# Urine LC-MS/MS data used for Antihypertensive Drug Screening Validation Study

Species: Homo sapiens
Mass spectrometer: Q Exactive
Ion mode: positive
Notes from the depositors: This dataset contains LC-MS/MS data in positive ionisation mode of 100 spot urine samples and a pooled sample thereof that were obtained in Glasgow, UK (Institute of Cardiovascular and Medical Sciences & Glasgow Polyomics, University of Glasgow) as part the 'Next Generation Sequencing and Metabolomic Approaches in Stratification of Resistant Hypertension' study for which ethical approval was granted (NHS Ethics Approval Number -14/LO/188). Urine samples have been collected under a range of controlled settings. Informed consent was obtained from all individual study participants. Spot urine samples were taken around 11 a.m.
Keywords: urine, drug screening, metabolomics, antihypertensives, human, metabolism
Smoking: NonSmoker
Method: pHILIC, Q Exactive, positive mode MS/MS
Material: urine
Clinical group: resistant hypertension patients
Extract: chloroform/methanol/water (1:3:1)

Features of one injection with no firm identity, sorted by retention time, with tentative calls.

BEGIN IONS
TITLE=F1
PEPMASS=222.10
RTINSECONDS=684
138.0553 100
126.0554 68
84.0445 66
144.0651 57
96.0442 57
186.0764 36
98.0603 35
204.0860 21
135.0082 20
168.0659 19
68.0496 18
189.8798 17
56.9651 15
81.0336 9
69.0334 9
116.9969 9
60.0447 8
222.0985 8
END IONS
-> Small ions: 168.0659 C8H10NO3+, 98.0603 C5H8NO+, 84.0445 C4H6NO+, 69.0334 C4H5O+, 68.0496 C4H6N+, 60.0447 C2H6NO+.

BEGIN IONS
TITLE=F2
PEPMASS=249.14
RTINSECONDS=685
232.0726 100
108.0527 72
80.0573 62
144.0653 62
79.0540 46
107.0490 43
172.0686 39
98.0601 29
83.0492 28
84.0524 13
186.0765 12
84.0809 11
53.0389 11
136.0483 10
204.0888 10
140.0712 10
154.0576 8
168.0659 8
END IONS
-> Small ions: 98.0601 C5H8NO+, 84.0809 C5H10N+, 79.0540 C6H7+, 53.0389 C4H5+.

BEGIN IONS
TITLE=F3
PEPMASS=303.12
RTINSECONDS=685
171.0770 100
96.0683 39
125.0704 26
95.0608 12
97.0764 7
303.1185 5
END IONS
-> Small ions: 171.0770 C7H11N2O3+, 97.0764 C5H9N2+, 95.0608 C5H7N2+.

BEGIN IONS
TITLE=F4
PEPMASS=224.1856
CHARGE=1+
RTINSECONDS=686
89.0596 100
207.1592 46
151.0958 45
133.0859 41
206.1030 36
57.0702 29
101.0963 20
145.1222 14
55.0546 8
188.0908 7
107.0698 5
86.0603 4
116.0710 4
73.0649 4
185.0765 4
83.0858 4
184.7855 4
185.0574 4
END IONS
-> Unknown.

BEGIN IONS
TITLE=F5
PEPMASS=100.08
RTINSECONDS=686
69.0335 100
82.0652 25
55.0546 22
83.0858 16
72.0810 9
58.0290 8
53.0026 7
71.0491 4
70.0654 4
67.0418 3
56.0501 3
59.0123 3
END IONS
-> No confident match or formula.

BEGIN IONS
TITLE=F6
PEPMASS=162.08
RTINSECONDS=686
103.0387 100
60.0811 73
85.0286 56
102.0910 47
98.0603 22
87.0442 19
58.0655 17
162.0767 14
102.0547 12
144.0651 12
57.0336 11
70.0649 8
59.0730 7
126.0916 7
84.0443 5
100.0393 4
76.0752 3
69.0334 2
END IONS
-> Small ions: 102.0910 C5H12NO+, 70.0649 C4H8N+, 60.0811 C3H10N+, 58.0655 C3H8N+.

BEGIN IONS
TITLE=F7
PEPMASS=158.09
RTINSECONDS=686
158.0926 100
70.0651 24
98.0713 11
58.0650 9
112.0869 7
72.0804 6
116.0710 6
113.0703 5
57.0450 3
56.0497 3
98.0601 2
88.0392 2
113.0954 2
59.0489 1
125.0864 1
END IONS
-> Small ions: 59.0489 C3H7O+, 58.0650 C3H8N+.

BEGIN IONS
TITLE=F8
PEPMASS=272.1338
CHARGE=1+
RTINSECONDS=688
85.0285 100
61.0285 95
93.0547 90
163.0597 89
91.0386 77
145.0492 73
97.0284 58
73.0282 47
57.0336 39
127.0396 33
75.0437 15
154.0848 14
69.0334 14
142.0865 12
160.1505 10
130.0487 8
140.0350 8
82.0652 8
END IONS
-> Small ions: 93.0547 C3H9O3+, 91.0386 C3H7O3+, 75.0437 C3H7O2+, 69.0334 C4H5O+, 61.0285 C2H5O2+, 57.0336 C3H5O+.

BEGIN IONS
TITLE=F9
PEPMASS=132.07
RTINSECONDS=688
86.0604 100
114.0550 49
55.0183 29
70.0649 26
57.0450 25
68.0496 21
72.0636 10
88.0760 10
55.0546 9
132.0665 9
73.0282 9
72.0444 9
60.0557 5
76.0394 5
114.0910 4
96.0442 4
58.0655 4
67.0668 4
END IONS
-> Small ions: 70.0649 C4H8N+, 57.0450 C2H5N2+, 55.0546 C4H7+.

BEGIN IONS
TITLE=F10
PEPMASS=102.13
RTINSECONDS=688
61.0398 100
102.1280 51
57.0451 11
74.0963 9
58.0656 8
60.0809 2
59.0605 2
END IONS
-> Small ions: 58.0656 C3H8N+.

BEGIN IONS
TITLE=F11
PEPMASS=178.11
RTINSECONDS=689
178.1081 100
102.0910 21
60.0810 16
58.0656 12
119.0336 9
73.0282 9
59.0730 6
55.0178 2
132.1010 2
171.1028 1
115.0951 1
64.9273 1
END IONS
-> Small ions: 60.0810 C3H10N+, 58.0656 C3H8N+.

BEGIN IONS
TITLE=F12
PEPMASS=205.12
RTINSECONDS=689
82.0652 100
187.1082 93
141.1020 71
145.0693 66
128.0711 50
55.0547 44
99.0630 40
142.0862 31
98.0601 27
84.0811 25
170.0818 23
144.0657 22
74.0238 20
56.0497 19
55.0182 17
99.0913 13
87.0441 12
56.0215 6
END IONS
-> Small ions: 144.0657 C6H10NO3+, 142.0862 C7H12NO2+, 141.1020 C7H13N2O+, 128.0711 C6H10NO2+, 99.0913 C5H11N2+, 98.0601 C5H8NO+, 87.0441 C4H7O2+, 84.0811 C5H10N+, 82.0652 C5H8N+, 74.0238 C2H4NO2+, 56.0497 C3H6N+, 55.0547 C4H7+, 55.0182 C3H3O+.

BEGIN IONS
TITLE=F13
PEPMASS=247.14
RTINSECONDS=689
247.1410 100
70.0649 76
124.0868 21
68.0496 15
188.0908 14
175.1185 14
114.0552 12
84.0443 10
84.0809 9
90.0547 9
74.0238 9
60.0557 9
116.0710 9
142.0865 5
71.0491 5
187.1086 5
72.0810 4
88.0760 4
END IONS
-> Small ions: 142.0865 C7H12NO2+, 124.0868 C6H10N3+, 116.0710 C5H10NO2+, 114.0552 C5H8NO2+, 90.0547 C3H8NO2+, 88.0760 C4H10NO+, 84.0809 C5H10N+, 84.0443 C4H6NO+, 74.0238 C2H4NO2+, 72.0810 C4H10N+, 71.0491 C4H7O+, 70.0649 C4H8N+, 68.0496 C4H6N+. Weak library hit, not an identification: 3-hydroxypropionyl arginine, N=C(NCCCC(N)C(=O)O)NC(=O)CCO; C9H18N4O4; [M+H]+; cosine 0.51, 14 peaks.

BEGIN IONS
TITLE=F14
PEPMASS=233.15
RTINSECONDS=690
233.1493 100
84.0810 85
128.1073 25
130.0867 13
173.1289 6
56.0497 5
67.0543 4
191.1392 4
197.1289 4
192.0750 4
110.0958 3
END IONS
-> Small ions: 173.1289 C8H17N2O2+, 130.0867 C6H12NO2+, 128.1073 C7H14NO+, 84.0810 C5H10N+, 67.0543 C5H7+, 56.0497 C3H6N+.

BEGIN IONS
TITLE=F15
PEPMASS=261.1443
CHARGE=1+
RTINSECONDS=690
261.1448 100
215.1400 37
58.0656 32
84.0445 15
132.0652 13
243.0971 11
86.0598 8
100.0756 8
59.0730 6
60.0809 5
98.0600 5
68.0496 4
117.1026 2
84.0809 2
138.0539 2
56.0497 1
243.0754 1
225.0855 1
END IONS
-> Small ions: 132.0652 C5H10NO3+, 117.1026 C5H13N2O+, 100.0756 C5H10NO+, 98.0600 C5H8NO+, 86.0598 C4H8NO+, 84.0445 C4H6NO+, 68.0496 C4H6N+, 60.0809 C3H10N+, 58.0656 C3H8N+.

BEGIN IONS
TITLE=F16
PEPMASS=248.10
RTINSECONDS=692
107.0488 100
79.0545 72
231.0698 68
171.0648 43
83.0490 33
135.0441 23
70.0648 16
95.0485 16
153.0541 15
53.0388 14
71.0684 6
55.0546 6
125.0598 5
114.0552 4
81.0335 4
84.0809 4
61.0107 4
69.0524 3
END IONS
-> Small ions: 125.0598 C7H9O2+, 107.0488 C7H7O+, 83.0490 C5H7O+, 79.0545 C6H7+, 70.0648 C4H8N+, 55.0546 C4H7+, 53.0388 C4H5+.

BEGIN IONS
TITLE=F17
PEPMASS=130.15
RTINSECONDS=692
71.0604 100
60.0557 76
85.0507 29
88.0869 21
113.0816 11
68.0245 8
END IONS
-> Unassigned.

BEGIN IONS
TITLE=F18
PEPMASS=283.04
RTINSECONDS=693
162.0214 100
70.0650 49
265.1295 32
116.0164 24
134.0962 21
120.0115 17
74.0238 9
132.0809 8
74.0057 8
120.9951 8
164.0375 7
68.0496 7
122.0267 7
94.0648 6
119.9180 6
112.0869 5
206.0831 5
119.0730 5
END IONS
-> Small ions: 132.0809 C9H10N+, 94.0648 C6H8N+, 74.0238 C2H4NO2+, 70.0650 C4H8N+, 68.0496 C4H6N+.

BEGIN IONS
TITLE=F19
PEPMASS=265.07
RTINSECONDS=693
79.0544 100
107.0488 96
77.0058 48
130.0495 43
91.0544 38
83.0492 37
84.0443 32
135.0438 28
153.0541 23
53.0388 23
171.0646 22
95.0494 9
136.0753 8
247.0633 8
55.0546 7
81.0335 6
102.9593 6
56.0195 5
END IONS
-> Small ions: 130.0495 C5H8NO3+, 107.0488 C7H7O+, 95.0494 C6H7O+, 91.0544 C7H7+, 84.0443 C4H6NO+, 83.0492 C5H7O+, 81.0335 C5H5O+, 79.0544 C6H7+, 55.0546 C4H7+, 53.0388 C4H5+.

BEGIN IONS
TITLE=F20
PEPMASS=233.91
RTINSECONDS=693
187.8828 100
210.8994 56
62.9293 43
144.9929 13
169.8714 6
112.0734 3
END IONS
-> Likely inorganic or metal-containing ion.

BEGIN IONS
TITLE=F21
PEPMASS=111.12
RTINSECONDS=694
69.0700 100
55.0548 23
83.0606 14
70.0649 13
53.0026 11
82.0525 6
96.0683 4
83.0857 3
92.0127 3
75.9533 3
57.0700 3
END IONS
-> Not annotated.

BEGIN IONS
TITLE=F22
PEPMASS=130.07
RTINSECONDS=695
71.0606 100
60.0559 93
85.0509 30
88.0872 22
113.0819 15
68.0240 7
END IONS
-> Unknown.

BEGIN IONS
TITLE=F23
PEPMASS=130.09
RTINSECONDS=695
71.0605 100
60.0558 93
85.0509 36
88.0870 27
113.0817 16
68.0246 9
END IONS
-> Not annotated.

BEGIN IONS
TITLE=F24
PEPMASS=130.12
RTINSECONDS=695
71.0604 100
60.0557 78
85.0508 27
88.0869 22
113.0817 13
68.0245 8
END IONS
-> Small ions: 88.0869 C3H10N3+, 71.0604 C3H7N2+.

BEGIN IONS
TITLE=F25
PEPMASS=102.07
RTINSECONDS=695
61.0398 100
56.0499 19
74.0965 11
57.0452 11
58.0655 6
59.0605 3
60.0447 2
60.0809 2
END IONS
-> Unassigned.
